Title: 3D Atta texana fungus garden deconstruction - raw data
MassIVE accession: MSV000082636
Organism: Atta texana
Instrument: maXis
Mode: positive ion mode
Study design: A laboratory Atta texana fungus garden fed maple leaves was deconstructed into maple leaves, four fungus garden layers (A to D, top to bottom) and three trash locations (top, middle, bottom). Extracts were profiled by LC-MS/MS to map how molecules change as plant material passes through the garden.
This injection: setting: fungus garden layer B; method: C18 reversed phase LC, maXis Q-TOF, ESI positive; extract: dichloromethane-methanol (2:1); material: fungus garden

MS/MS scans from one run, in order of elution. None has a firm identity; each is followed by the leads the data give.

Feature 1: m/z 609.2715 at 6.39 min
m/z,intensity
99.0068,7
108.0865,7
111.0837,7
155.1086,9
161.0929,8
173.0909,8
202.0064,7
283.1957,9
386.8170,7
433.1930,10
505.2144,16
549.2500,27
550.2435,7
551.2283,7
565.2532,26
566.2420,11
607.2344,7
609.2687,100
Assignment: Precursor loses C2H4O2 to 549.2500. By mass alone: 99.0068 C4H3O3+. No confident formula. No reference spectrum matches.

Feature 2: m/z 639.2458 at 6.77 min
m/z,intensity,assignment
465.1921,22,
479.2128,22,
480.2125,27,C26H30N3O6+
517.2219,64,
518.2245,23,
535.2336,42,
536.2368,16,
537.2118,15,C31H29N4O5+
551.2313,25,C32H31N4O5+ (loss of C3H4O3)
552.2335,100,
553.2404,39,
561.2119,19,C33H29N4O5+ (loss of C2H6O3)
579.2248,60,C33H31N4O6+ (loss of C2H4O2)
580.2261,33,
595.2520,17,C34H35N4O6+ (loss of CO2)
621.2312,39,C35H33N4O7+ (loss of H2O)
622.2391,16,C35H34N4O7+•
639.2458,88,precursor
Assignment: Likely formula C35H34N4O8 ([M+H]+, ion C35H35N4O8+). Likely class: Tetrapyrroles and derivatives. Confidence 0.94.

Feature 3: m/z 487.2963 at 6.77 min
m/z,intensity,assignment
95.0854,4,
133.1007,3,
137.1292,3,
163.0775,3,
187.1564,3,
217.1509,2,
263.0456,57,C13H12O4P+
264.0456,10,
265.0502,2,
319.1072,100,
320.1096,17,
375.1704,89,C21H28O4P+
376.1727,19,
393.1802,2,
393.2038,2,
431.2353,5,C25H36O4P+ (loss of C4H8)
432.2291,3,
487.2966,4,precursor
Assignment: Likely formula C29H43O4P ([M+H]+, ion C29H44O4P+). This scan alone may not settle the call. Confidence 0.77.
Possible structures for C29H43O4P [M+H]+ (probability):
CC(C)(C)c1cc2c(c(C(C)(C)C)c1)OP(=O)(O)Oc1c(cc(C(C)(C)C)cc1C(C)(C)C)C2: 0.16
not listed: 0.84

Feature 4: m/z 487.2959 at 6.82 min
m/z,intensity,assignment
173.1313,2,
181.0800,3,
207.1818,3,
243.0774,2,
263.0440,54,
264.0486,6,
265.0615,3,
282.0616,3,
319.1081,92,C17H20O4P+
320.1118,15,
337.1187,2,
375.1708,100,C21H28O4P+
376.1711,20,
377.1714,4,
394.1816,2,
398.3220,2,
431.2344,6,C25H36O4P+ (loss of C4H8)
432.2449,3,
Assignment: Likely formula C29H43O4P ([M+H]+, ion C29H44O4P+). This scan alone may not settle the call. Confidence 0.77.
Possible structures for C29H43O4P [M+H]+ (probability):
CC(C)(C)c1cc2c(c(C(C)(C)C)c1)OP(=O)(O)Oc1c(cc(C(C)(C)C)cc1C(C)(C)C)C2: 0.16
not listed: 0.84

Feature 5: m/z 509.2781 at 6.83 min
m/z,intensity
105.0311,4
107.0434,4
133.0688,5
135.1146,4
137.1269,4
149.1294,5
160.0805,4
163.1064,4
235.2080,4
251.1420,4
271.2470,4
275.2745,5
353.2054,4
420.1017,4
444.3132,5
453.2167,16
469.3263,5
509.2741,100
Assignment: Precursor loses C4H8 to 453.2167. No confident formula. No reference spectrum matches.

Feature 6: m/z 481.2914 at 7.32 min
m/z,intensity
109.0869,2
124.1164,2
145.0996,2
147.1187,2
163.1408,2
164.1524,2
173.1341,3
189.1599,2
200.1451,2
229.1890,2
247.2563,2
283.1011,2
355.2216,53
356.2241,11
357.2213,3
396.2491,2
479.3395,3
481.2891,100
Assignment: Tentative composition C28H42NaO5+. This scan alone may not settle the call.

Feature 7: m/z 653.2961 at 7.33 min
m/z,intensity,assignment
201.1618,7,
437.1946,8,
463.2127,8,
480.2123,6,C26H30N3O6+
517.2172,7,
522.2242,33,C28H32N3O7+
549.2541,7,
566.2559,9,C35H36NO6+ (loss of C2H5N3O)
575.2650,24,C35H35N4O4+ (loss of C2H6O3)
576.2736,13,
593.2472,7,
594.2489,6,C36H36NO7+ (loss of CH5N3)
607.2311,6,
635.2830,88,C37H39N4O6+ (loss of H2O)
636.2859,41,
637.2667,26,C36H37N4O7+ (loss of CH4)
651.2796,8,
653.2940,100,precursor
Assignment: Tentative composition C37H41N4O7+. Confidence 0.58.

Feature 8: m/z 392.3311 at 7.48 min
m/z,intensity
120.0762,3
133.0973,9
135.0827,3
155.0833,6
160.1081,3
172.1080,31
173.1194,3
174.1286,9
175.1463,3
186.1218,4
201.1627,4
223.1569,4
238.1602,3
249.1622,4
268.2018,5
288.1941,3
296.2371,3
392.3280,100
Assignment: By mass alone: 133.0973 C5H13N2O2+. No confident formula. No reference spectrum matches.

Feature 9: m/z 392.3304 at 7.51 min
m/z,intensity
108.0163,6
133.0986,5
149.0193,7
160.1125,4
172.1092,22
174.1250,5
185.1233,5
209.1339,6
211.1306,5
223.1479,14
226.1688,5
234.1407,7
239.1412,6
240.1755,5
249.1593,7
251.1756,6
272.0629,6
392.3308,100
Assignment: Tentative composition C28H42N+. This scan alone may not settle the call.

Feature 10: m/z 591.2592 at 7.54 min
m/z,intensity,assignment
459.2547,1,
460.2162,1,
461.2393,1,
472.2238,1,C28H30N3O4+
473.2308,2,
474.2372,1,
485.2357,1,
487.2497,5,
488.2522,3,
490.2311,1,
503.2490,1,
515.2475,2,
518.2303,1,C34H32NO4+ (loss of CH3N3O)
531.2385,15,C33H31N4O3+ (loss of C2H4O2)
532.2443,12,C33H32N4O3+•
533.2523,9,C33H33N4O3+ (loss of C2H2O2)
534.2609,2,C33H34N4O3+•
591.2614,100,precursor
Assignment: Tentative composition C35H35N4O5+. Another ion of the same compound would help confirm this. Confidence 0.67.

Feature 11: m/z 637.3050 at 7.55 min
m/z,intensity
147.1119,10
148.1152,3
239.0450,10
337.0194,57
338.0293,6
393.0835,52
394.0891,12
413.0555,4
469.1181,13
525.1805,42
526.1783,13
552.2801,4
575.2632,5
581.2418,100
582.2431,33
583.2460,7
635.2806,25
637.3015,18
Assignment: Precursor loses C4H8 to 581.2418. By mass alone: 147.1119 C6H15N2O2+. No confident formula. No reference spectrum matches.

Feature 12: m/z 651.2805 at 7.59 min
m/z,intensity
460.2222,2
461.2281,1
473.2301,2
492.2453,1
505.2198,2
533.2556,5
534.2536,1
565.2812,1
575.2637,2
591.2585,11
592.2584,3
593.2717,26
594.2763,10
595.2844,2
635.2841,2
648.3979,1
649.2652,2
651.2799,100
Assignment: Tentative composition C37H39N4O7+. This scan alone may not settle the call.

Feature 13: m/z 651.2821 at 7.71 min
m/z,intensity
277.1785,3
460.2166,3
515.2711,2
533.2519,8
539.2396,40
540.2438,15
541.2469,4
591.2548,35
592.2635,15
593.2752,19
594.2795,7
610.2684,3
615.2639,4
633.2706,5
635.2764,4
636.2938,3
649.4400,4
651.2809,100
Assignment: Tentative composition C37H39N4O7+. This scan alone may not settle the call.

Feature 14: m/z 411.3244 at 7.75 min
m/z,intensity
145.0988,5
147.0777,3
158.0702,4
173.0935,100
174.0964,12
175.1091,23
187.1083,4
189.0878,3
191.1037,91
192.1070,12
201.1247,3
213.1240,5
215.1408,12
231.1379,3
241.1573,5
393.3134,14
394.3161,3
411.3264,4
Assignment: The ion is C28H43O2+. This scan alone may not settle the call. Some main peaks are unassigned, so the spectrum may be mixed.

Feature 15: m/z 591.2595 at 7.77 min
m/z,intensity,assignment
459.2196,2,
460.2233,1,
472.2213,3,
473.2302,1,
474.2350,2,
475.2461,2,
485.2303,2,
487.2450,3,
503.2415,3,
504.2584,1,
518.2337,1,
519.2384,1,
531.2376,100,C33H31N4O3+ (loss of C2H4O2)
532.2424,39,
533.2502,13,
534.2570,3,
563.2720,2,
591.2590,63,precursor
Assignment: Likely formula C35H34N4O5 ([M+H]+, ion C35H35N4O5+). This scan alone may not settle the call. Confidence 0.72.

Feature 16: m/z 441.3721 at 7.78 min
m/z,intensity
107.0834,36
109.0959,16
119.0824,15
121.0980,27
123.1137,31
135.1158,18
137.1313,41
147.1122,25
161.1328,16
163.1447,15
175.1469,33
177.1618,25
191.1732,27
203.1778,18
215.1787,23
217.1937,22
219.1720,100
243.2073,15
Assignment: The ion is C30H49O2+. This scan alone may not settle the call. Some main peaks are unassigned, so the spectrum may be mixed.

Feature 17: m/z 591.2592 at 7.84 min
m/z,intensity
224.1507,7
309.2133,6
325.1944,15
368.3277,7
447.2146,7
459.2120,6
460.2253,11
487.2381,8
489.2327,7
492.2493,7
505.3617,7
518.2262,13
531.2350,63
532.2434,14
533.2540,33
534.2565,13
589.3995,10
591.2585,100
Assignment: Tentative composition C35H35N4O5+. This scan alone may not settle the call.

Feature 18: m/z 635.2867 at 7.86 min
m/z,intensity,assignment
111.1132,4,
177.1297,6,
207.0978,3,C7H15N2O5+
430.3382,3,
434.3213,3,
473.2355,3,
550.2685,4,C34H36N3O4+ (loss of C3H3NO2)
561.2458,3,
575.2659,24,C35H35N4O4+ (loss of C2H4O2)
576.2701,9,
577.2616,5,
607.2531,5,C35H35N4O6+ (loss of C2H4)
608.2518,3,
609.2718,4,C35H37N4O6+ (loss of C2H2)
619.4330,3,
633.4021,4,
633.4635,5,
635.2861,100,precursor
Assignment: Tentative composition C37H39N4O6+. This scan alone may not settle the call. Confidence 0.69.

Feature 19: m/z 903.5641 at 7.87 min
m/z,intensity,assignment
503.2371,11,
504.2492,8,C29H34N3O5+
537.2424,25,
538.2544,35,C29H36N3O7+
539.2590,16,
565.2419,36,C33H33N4O5+
566.2431,15,
581.2739,8,C34H37N4O5+
606.2563,10,C36H36N3O6+
607.2521,13,C35H35N4O6+
608.2574,9,
624.2520,9,
625.2625,100,C35H37N4O7+
626.2664,22,
627.2744,16,
885.5535,18,C55H73N4O6+ (loss of H2O)
886.5571,8,
903.5591,59,precursor
Assignment: Tentative composition C55H75N4O7+. This scan alone may not settle the call. Confidence 0.79.
Possible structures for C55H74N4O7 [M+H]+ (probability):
C=Cc1c(C)c2cc3nc(c4c5nc(cc6[nH]c(cc1[nH]2)c(C)c6CC)C(C)=C5C(=O)OC4(O)C(=O)OC)C(CCC(=O)OCC=C(C)CCCC(C)CCCC(C)CCCC(C)C)C3C: 0.10
C=Cc1c(C)c2cc3nc(c4c5nc(cc6[nH]c(cc1[nH]2)c(C)c6CC)C(C)=C5C1(O)OOC41C(=O)OC)C(CCC(=O)OCC=C(C)CCCC(C)CCCC(C)CCCC(C)C)C3C: 0.05
not listed: 0.85

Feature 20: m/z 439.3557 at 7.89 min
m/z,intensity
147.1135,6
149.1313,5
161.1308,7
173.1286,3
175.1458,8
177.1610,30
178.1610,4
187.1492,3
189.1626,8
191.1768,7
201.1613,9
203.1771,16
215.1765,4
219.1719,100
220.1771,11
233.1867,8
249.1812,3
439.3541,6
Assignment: Tentative composition C30H47O2+. This scan alone may not settle the call. Some main peaks are unassigned, so the spectrum may be mixed.

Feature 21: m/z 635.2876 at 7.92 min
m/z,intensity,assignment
106.0470,8,
193.0849,2,C11H13O3+
451.2141,2,
460.2176,3,
461.2373,3,
503.2485,2,
505.2315,2,C29H33N2O6+
507.2823,2,
552.2745,5,C35H38NO5+ (loss of C2HN3O)
561.2487,2,C34H33N4O4+ (loss of C3H6O2)
575.2624,24,C35H35N4O4+ (loss of C2H4O2)
576.2701,4,C35H36N4O4+•
577.2706,3,C36H37N2O5+ (loss of CH2N2O)
579.2574,3,C34H35N4O5+ (loss of C3H4O)
607.2667,3,C36H37N3O6+•
633.4509,2,
633.5120,2,
635.2862,100,precursor
Assignment: Tentative composition C37H39N4O6+. This scan alone may not settle the call. Confidence 0.69.

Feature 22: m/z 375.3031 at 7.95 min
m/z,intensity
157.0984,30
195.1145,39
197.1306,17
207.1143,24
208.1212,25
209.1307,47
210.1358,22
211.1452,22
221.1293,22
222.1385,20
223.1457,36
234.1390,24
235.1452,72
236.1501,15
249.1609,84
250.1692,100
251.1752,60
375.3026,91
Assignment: Tentative composition C28H39+. This scan alone may not settle the call. Some main peaks are unassigned, so the spectrum may be mixed.

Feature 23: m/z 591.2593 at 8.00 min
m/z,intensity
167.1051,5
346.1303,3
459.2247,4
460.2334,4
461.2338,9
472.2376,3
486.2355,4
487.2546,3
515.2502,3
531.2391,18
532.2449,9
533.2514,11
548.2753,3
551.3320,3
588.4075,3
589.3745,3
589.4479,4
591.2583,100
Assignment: Tentative composition C35H35N4O5+. This scan alone may not settle the call.

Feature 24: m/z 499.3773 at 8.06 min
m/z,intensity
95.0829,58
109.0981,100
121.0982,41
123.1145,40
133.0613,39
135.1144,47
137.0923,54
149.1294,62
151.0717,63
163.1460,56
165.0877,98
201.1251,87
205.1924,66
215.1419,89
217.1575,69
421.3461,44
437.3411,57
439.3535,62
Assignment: The ion is C32H51O4+. This scan alone may not settle the call. Some main peaks are unassigned, so the spectrum may be mixed.

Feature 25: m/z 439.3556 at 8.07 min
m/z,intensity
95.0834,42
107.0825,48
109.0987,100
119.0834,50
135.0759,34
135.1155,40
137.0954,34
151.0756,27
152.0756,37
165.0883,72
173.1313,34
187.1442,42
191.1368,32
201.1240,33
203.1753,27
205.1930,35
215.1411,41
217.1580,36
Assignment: The ion is C30H47O2+. Some main peaks are unassigned, so the spectrum may be mixed.
